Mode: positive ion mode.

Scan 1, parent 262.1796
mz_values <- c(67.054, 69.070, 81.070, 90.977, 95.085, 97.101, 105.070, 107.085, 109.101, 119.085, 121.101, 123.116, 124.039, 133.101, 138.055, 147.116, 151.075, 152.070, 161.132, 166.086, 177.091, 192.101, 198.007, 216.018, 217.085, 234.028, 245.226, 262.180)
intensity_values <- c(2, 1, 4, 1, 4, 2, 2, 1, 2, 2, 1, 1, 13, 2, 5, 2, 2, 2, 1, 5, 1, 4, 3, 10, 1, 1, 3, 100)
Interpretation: Fragments: 192.101 C11H14NO2+, 166.086 C9H12NO2+, 138.055 C7H8NO2+, 124.039 C6H6NO2+, 95.085 C7H11+, 81.070 C6H9+. Best ion formula, uncertain: C16H24NO2+. Estimated probability 0.81. Eluted at 0.8 min.

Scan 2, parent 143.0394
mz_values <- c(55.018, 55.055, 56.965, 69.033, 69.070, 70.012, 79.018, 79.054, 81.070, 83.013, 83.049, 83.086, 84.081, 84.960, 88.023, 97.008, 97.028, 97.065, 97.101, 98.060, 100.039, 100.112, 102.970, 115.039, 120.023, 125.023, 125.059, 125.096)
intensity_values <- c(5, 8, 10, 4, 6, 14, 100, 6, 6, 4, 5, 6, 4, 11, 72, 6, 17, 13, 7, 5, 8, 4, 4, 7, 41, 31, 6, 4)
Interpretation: Low-mass fragments fit 98.060 C5H8NO+, 97.065 C6H9O+, 83.049 C5H7O+, 81.070 C6H9+, 79.054 C6H7+, 69.070 C5H9+. Formula: undetermined. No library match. Eluted at 1.1 min.

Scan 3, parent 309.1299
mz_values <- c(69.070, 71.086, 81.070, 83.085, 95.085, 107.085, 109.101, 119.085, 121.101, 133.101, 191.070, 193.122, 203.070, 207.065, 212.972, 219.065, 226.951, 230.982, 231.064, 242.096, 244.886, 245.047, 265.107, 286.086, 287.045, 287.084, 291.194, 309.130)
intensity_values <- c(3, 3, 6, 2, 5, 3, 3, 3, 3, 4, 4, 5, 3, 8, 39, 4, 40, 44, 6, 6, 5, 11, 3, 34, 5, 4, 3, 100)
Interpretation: Ion formula C12H17N6O4+; adduct and structure open. This scan alone may not settle the call. Much of the strong signal is not assigned to this ion. Eluted at 0.7 min.

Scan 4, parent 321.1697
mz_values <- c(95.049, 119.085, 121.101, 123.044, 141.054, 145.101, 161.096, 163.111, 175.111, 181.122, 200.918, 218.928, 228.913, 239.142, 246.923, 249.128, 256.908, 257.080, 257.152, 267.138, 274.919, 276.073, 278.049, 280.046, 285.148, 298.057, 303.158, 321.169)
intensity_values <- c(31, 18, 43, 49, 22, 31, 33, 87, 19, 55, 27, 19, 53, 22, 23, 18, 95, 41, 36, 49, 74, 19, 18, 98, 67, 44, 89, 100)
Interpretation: Mass differences fit H2O to 303.158, 2 H2O to 285.148, 3 H2O to 267.138, C6H10O4 to 175.111. Fragment formulas: 303.158 C18H23O4+, 163.111 C11H15O+. C18H25O5+; most likely C18H24O5 as [M+H]+. No structure assigned. Estimated probability 0.87. Eluted at 0.7 min.

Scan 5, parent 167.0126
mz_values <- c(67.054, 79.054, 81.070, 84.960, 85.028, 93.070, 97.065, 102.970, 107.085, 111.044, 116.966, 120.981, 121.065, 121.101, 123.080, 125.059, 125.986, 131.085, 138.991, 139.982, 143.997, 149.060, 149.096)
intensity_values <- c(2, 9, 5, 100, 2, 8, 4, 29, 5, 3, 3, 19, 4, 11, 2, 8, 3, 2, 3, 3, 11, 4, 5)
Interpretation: Reads as calcium adduct ion (CaC5H7N2O2+). This scan alone may not settle the call. Estimated probability 0.87. Eluted at 0.8 min.

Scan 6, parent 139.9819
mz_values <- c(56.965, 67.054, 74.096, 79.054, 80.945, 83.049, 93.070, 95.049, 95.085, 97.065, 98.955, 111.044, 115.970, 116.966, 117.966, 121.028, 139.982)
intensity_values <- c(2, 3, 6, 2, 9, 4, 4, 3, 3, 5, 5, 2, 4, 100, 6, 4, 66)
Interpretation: Formula: undetermined. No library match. Eluted at 0.7 min.

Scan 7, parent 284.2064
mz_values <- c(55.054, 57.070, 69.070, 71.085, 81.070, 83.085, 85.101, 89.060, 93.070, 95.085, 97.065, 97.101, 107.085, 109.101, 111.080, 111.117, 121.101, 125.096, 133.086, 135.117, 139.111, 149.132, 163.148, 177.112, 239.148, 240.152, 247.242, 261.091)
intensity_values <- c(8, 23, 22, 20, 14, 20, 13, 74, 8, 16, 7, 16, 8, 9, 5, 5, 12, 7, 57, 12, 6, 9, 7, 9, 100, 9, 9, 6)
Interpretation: Mass differences fit C2H7N to 239.148. C12H30NO6+; most likely C12H26O6 as [M+NH4]+. No structure assigned. Estimated probability 0.86. Eluted at 0.9 min.
Ranked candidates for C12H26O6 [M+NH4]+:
3,6,9,12,15-Pentaoxaheptadecan-1-ol, CCOCCOCCOCCOCCOCCO (11%)
something else (89%)

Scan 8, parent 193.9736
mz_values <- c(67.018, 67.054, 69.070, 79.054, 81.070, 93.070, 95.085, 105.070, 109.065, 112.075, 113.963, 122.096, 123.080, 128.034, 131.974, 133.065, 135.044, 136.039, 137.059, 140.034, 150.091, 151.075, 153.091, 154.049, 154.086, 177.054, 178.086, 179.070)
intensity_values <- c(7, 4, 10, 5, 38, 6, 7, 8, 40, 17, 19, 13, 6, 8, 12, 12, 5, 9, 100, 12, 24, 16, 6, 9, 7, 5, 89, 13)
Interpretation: Formula: undetermined. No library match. Eluted at 0.7 min.

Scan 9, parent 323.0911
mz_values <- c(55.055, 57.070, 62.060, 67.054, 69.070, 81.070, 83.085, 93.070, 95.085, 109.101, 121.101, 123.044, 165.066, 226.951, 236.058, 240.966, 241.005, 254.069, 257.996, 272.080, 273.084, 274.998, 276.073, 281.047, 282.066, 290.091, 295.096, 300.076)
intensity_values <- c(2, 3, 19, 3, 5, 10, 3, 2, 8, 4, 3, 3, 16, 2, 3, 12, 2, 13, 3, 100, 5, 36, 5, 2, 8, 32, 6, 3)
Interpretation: Low-mass fragments fit 95.085 C7H11+, 81.070 C6H9+, 69.070 C5H9+, 62.060 C2H8NO+. Formula: undetermined. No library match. Eluted at 0.8 min.

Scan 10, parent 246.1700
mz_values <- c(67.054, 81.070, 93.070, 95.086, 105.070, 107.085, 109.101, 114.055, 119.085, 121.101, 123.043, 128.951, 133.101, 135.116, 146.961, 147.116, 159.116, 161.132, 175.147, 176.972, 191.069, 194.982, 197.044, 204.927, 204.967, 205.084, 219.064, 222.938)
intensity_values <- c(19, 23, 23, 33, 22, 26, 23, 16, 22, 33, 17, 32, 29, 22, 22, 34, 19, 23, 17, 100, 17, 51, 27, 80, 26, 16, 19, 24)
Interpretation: Ion formula C12H24NO4+; adduct and structure open. This scan alone may not settle the call. Eluted at 1.1 min.

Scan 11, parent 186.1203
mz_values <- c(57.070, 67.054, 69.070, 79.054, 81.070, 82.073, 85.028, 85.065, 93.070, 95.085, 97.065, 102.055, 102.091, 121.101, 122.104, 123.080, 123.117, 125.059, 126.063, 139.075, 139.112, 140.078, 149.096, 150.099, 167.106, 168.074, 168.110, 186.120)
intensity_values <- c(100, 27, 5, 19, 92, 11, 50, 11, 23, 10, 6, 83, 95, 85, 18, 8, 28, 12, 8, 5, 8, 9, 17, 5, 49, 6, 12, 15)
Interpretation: C10H17O3+; most likely C10H16O3 as [M+H]+. No structure assigned. The selected precursor is its M+1 isotope peak. Estimated probability 0.90. Eluted at 0.9 min.

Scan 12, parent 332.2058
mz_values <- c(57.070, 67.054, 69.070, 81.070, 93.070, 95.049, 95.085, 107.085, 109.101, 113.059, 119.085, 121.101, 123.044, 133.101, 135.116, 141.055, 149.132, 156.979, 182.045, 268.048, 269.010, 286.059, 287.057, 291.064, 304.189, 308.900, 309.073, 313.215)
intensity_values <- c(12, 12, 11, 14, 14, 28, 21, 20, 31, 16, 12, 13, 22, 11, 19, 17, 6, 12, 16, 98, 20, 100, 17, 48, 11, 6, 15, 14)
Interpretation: Ion formula C16H30NO6+; adduct and structure open. This scan alone may not settle the call. Eluted at 1.0 min.

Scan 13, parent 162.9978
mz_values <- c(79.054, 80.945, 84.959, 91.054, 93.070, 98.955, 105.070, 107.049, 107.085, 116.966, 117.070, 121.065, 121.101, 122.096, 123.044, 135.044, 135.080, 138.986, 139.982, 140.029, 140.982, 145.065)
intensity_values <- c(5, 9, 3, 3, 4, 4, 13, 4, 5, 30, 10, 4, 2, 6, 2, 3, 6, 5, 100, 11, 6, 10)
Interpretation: Reads as inorganic or metal-containing ion. This scan alone may not settle the call. Estimated probability 0.78. Eluted at 0.7 min.

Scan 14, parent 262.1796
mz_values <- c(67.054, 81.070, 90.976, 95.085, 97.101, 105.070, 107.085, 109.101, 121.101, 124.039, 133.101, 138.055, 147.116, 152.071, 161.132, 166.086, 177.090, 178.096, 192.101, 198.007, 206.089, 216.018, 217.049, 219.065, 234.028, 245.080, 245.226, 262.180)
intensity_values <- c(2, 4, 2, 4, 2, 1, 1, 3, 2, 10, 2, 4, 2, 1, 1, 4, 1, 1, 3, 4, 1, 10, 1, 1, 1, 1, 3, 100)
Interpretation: Peaks explained: 166.086 C9H12NO2+, 138.055 C7H8NO2+, 124.039 C6H6NO2+, 81.070 C6H9+. Best ion formula, uncertain: C16H24NO2+. Estimated probability 0.81. Eluted at 1.2 min.

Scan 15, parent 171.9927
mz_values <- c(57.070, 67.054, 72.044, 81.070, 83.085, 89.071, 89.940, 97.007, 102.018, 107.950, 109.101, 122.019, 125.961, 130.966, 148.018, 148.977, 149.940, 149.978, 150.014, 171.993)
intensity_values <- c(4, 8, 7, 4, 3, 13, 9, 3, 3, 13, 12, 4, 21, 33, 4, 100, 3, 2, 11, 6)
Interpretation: Reads as inorganic or metal-containing ion. Estimated probability 0.80. Eluted at 0.9 min.

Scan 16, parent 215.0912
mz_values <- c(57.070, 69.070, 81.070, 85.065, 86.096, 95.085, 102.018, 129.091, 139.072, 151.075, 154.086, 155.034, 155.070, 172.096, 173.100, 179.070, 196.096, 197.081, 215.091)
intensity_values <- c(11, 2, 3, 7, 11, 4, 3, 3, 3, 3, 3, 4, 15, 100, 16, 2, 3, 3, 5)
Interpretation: Mass differences fit C2H4O2 to 155.070. Low-mass fragments fit 155.070 C8H11O3+, 85.065 C5H9O+, 57.070 C4H9+. Formula: undetermined. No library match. Eluted at 0.8 min.

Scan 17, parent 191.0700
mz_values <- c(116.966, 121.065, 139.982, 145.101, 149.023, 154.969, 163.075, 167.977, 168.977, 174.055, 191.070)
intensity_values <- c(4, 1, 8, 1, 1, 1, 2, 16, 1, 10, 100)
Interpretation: Best ion formula, uncertain: C11H11O3+. This scan alone may not settle the call. Eluted at 0.8 min.

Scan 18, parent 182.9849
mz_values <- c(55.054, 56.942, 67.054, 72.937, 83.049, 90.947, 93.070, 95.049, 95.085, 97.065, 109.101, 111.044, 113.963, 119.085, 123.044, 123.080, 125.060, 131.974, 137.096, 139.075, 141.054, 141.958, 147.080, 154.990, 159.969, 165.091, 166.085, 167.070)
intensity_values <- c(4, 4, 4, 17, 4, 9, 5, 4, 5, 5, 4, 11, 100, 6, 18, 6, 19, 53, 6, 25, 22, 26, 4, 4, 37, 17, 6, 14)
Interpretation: Reads as iron adduct ion (FeC5H7N2O2+). This scan alone may not settle the call. Estimated probability 0.92. Eluted at 0.9 min.

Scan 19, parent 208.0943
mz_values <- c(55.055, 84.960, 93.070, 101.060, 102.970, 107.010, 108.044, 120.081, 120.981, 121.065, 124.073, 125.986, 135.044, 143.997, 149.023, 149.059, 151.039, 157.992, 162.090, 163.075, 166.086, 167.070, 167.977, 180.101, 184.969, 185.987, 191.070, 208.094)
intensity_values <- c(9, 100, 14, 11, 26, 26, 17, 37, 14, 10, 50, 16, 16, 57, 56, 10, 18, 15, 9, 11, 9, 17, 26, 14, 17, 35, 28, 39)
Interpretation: Best ion formula, uncertain: C9H15NNaO3+. Another ion of the same compound would help confirm this. Eluted at 0.8 min.

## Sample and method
Instrument: Q Exactive
Sample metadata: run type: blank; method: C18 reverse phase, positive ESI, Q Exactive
Project: Chemical and Genetic Fungal Diversity
